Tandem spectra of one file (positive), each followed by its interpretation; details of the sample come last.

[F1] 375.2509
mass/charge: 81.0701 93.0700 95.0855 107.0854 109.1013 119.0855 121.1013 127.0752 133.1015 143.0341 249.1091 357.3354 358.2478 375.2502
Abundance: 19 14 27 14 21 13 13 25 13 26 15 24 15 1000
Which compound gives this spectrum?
Fragments with one fitting formula: 143.0341 C6H7O4+, 133.1015 C10H13+, 127.0752 C7H11O2+, 121.1013 C9H13+, 119.0855 C9H11+, 109.1013 C8H13+, 107.0854 C8H11+, 95.0855 C7H11+, 93.0700 C7H9+, 81.0701 C6H9+. RT 644 s.

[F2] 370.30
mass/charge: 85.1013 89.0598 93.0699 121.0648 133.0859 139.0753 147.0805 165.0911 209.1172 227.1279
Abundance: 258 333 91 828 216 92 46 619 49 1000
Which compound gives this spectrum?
Fragments with one fitting formula: 133.0859 C6H13O3+, 121.0648 C8H9O+, 93.0699 C7H9+, 89.0598 C4H9O2+, 85.1013 C6H13+. Possible markers: 133.0859 (polyethylene glycol unit), 89.0598 (polyethylene glycol unit). RT 643 s.

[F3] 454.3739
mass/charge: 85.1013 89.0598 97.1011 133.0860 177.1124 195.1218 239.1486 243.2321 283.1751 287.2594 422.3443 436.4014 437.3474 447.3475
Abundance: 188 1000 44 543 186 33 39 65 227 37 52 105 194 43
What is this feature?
Fragments with one fitting formula: 133.0860 C6H13O3+, 89.0598 C4H9O2+, 85.1013 C6H13+. Possible markers: 133.0860 (polyethylene glycol unit), 89.0598 (polyethylene glycol unit). RT 638 s.

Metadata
Source given for the study: environmental samples
Acquired on: Q Exactive
Material: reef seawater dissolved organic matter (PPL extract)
Setting: coral reef, Moorea
Extract: solid-phase extraction (PPL)
Title: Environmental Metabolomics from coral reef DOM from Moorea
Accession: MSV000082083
